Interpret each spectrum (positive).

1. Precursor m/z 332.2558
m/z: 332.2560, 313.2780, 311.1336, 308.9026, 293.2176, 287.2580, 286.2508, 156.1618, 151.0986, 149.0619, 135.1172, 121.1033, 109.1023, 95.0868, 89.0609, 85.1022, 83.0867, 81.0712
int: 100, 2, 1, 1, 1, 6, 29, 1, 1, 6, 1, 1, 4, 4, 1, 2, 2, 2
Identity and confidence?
Mass differences fit CH2O2 to 286.2508. Fragments with one fitting formula: 109.1023 C8H13+, 95.0868 C7H11+, 85.1022 C6H13+, 83.0867 C6H11+, 81.0712 C6H9+. Formula candidates: C16H34N3O4+ (70% of fragment height). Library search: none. Elutes at 8.2 min.

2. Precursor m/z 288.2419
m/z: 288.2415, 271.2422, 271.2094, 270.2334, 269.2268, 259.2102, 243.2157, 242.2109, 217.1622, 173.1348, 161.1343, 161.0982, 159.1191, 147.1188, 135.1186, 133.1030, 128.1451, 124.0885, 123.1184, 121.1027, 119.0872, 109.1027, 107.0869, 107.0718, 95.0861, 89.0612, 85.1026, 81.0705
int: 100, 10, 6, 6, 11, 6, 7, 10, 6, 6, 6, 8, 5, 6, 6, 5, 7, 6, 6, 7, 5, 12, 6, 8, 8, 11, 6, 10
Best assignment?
Ion formula probably C20H31O+. The selected precursor is its M+1 isotope peak. Elutes at 7.5 min.

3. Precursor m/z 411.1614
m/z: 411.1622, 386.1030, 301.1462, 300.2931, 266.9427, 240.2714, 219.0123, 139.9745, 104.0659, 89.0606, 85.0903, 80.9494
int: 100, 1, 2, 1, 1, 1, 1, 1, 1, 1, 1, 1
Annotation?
Ion formula probably C18H28NaO9+. This ion alone may not settle the call. Elutes at 7.9 min.

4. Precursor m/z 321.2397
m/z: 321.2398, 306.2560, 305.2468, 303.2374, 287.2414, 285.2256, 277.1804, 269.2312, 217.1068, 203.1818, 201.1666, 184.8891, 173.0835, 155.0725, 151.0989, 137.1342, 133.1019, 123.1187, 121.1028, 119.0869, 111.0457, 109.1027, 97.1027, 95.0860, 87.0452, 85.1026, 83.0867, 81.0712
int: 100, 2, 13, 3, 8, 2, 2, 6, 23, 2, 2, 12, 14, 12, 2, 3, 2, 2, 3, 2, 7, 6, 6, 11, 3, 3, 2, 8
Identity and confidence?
Ion formula probably C18H34NaO3+. A better scan would help confirm this. Elutes at 8.2 min.

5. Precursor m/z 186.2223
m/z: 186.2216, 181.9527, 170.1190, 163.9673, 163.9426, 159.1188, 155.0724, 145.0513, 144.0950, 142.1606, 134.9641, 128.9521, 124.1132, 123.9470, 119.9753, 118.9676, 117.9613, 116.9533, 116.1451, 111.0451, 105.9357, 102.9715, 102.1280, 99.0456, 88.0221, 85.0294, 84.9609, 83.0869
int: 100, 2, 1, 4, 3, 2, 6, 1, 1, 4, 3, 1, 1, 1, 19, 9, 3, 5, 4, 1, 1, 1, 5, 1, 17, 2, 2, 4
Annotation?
Ion formula probably C12H28N+. A better scan would help confirm this. Elutes at 7.6 min.

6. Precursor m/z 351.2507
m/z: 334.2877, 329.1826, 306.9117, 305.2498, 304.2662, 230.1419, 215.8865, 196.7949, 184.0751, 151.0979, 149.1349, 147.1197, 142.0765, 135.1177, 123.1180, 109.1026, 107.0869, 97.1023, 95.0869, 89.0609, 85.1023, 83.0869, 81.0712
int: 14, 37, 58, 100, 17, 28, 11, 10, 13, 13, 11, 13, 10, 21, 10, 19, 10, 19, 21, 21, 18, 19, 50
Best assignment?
Ion formula probably C21H35O4+. A better scan would help confirm this. Elutes at 8.2 min.
Peaks:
305.2498 C20H33O2+ (loss of CH2O2)
184.0751 C9H12O4+•
151.0979 C6H15O4+
135.1177 C10H15+
123.1180 C9H15+
109.1026 C8H13+
107.0869 C8H11+
97.1023 C7H13+
95.0869 C7H11+
85.1023 C6H13+
83.0869 C6H11+
81.0712 C6H9+

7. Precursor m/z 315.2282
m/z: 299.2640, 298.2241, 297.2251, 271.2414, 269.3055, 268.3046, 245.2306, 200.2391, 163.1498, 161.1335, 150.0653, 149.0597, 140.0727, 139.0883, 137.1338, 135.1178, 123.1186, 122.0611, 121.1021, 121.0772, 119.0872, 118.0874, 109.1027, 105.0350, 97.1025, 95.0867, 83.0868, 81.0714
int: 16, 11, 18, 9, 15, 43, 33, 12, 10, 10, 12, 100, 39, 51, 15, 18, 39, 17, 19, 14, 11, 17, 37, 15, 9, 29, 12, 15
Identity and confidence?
Fragments with one fitting formula: 163.1498 C12H19+, 161.1335 C12H17+, 139.0883 C7H11N2O+, 137.1338 C10H17+, 135.1178 C10H15+, 121.1021 C9H13+, 118.0874 C5H12NO2+, 109.1027 C8H13+, 97.1025 C7H13+, 95.0867 C7H11+, 83.0868 C6H11+, 81.0714 C6H9+. No confident formula. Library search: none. Elutes at 7.5 min.

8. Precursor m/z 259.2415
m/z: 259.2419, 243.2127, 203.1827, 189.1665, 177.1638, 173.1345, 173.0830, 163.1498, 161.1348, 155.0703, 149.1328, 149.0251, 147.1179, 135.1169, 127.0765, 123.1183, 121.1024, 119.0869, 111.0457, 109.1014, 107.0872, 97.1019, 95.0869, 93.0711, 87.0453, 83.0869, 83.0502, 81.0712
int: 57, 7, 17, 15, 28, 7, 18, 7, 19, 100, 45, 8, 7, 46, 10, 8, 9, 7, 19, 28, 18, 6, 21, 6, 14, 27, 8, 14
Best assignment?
The ion is C19H31+. A better scan would help confirm this. Elutes at 7.9 min.

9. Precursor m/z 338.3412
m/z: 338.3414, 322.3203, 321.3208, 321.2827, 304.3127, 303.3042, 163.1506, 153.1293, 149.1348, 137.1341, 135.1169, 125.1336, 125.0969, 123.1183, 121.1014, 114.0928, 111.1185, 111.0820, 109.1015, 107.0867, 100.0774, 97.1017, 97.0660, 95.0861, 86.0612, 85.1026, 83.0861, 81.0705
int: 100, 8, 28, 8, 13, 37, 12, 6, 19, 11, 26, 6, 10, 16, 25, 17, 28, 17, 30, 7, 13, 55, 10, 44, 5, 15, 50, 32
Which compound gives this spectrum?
Ion C22H44NO+, likely [M+H]+ of C22H43NO; structure open. Class: Fatty Acyls. Elutes at 7.7 min.
Peaks:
338.3414 precursor
303.3042 C22H39+ (loss of H2O + NH3)
153.1293 C10H17O+ (loss of C12H27N)
137.1341 C10H17+
135.1169 C10H15+
125.1336 C9H17+
125.0969 C8H13O+
123.1183 C9H15+
121.1014 C9H13+
114.0928 C6H12NO+
111.1185 C8H15+
111.0820 C7H11O+
109.1015 C8H13+
107.0867 C8H11+
100.0774 C5H10NO+
97.1017 C7H13+
97.0660 C6H9O+
95.0861 C7H11+
86.0612 C4H8NO+
85.1026 C6H13+
83.0861 C6H11+
81.0705 C6H9+

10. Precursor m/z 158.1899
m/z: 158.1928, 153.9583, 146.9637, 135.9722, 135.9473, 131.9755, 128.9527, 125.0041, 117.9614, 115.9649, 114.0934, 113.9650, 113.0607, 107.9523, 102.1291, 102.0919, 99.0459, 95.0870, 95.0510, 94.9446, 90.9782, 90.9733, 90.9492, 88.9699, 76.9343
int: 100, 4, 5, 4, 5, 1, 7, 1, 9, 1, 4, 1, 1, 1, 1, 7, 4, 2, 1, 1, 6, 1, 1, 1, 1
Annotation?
Likely inorganic or metal-containing ion. A better scan would help confirm this. Elutes at 7.5 min.

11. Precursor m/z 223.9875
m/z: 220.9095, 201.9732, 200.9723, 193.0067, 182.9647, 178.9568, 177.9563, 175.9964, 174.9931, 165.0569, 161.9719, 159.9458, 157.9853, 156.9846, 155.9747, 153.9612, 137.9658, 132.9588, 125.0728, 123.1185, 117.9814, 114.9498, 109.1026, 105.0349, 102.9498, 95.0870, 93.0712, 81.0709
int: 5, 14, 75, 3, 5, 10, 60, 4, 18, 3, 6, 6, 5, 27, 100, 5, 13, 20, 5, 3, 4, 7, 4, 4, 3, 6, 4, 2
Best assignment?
Likely inorganic or metal-containing ion. Elutes at 8.1 min.

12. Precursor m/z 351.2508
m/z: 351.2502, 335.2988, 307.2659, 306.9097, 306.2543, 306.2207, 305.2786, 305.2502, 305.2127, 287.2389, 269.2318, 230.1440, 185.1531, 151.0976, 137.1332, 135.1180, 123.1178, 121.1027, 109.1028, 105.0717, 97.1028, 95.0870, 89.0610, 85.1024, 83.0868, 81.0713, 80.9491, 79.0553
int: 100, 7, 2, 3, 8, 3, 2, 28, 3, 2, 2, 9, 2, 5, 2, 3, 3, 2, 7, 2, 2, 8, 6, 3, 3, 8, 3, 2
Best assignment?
Ion formula probably C19H36NaO4+. Elutes at 7.6 min.

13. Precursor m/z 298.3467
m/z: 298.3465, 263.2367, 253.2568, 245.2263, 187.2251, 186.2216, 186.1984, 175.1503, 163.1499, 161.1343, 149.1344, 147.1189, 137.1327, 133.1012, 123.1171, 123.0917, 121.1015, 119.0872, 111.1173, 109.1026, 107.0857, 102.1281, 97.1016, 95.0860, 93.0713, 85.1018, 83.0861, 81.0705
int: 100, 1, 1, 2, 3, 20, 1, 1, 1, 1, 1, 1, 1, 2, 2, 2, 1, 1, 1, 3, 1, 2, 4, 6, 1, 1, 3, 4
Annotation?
The ion is C20H44N+. Class: Organonitrogen compounds. A better scan would help confirm this. Elutes at 7.9 min.
Peaks:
298.3465 precursor
186.2216 C12H28N+ (loss of C8H16)
111.1173 C8H15+ (loss of C12H29N)
102.1281 C6H16N+ (loss of C14H28)
97.1016 C7H13+
85.1018 C6H13+
83.0861 C6H11+

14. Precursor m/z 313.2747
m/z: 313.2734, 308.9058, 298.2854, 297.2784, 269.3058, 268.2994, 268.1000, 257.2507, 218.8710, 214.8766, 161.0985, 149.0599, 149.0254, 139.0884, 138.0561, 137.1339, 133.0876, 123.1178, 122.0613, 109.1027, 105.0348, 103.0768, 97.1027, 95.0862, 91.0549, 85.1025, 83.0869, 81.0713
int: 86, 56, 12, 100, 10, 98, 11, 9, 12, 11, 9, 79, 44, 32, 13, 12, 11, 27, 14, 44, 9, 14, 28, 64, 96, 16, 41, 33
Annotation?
Ion formula probably C19H37O3+. Elutes at 7.8 min.

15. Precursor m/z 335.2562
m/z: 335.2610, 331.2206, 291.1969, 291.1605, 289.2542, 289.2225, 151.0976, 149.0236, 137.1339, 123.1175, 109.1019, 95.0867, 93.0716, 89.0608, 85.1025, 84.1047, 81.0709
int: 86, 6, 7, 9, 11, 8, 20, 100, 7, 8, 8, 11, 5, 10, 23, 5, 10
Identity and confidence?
Fragments with one fitting formula: 137.1339 C10H17+, 123.1175 C9H15+, 109.1019 C8H13+, 95.0867 C7H11+, 89.0608 C4H9O2+, 85.1025 C6H13+, 81.0709 C6H9+. Formula candidates: C21H35O3+ (69% of fragment height); C19H36NaO3+ (59% of fragment height). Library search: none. Elutes at 8.2 min.

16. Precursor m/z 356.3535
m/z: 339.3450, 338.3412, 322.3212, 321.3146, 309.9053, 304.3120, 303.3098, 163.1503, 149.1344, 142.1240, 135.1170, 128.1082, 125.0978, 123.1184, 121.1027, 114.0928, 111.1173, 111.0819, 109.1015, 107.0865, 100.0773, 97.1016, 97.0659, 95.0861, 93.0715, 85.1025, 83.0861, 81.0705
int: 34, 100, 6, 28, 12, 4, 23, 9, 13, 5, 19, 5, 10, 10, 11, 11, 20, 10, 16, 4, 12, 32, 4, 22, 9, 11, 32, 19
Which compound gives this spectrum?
Ion C22H46NO2+, likely [M+H]+ of C22H45NO2; structure open. Class: Fatty Acyls. Elutes at 7.6 min.
Peaks:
338.3412 C22H44NO+ (loss of H2O)
321.3146 C22H41O+ (loss of H2O + NH3)
149.1344 C11H17+
142.1240 C8H16NO+
135.1170 C10H15+
128.1082 C7H14NO+
125.0978 C8H13O+
123.1184 C9H15+
121.1027 C9H13+
114.0928 C6H12NO+
111.1173 C8H15+
111.0819 C7H11O+
109.1015 C8H13+
107.0865 C8H11+
100.0773 C5H10NO+
97.1016 C7H13+
97.0659 C6H9O+
95.0861 C7H11+
85.1025 C6H13+
83.0861 C6H11+
81.0705 C6H9+

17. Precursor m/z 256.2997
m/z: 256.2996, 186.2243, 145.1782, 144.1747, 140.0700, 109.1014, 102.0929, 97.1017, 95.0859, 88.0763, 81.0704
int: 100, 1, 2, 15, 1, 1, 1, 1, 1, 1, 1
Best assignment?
The ion is C17H38N+. Class: Organonitrogen compounds. A better scan would help confirm this. Elutes at 7.7 min.
Peaks:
256.2996 precursor
144.1747 C9H22N+ (loss of C8H16)
97.1017 C7H13+ (loss of C10H25N)

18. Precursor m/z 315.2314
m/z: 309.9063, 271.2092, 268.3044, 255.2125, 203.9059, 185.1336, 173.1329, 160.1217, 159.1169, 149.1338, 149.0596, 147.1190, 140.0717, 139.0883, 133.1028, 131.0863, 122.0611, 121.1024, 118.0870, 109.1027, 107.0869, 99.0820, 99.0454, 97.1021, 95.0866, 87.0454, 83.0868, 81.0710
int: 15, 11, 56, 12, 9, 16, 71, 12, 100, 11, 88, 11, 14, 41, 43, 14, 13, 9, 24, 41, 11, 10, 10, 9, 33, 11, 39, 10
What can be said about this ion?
Mass differences fit C2H4O2 to 255.2125. Fragments with one fitting formula: 173.1329 C13H17+, 149.1338 C11H17+, 139.0883 C7H11N2O+, 133.1028 C10H13+, 131.0863 C10H11+, 121.1024 C9H13+, 109.1027 C8H13+, 107.0869 C8H11+, 99.0820 C6H11O+, 99.0454 C5H7O2+, 97.1021 C7H13+, 95.0866 C7H11+, 87.0454 C4H7O2+, 83.0868 C6H11+, 81.0710 C6H9+. No confident formula. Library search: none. Elutes at 8.1 min.

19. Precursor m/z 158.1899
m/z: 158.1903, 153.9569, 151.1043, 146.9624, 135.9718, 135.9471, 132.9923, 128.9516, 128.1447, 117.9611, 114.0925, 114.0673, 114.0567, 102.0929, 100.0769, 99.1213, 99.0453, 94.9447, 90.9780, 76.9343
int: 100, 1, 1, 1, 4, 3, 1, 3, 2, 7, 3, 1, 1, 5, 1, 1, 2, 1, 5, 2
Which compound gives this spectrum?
Likely inorganic or metal-containing ion. A better scan would help confirm this. Elutes at 8.0 min.

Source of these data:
Source: Homo sapiens
Instrument: Q Exactive
Study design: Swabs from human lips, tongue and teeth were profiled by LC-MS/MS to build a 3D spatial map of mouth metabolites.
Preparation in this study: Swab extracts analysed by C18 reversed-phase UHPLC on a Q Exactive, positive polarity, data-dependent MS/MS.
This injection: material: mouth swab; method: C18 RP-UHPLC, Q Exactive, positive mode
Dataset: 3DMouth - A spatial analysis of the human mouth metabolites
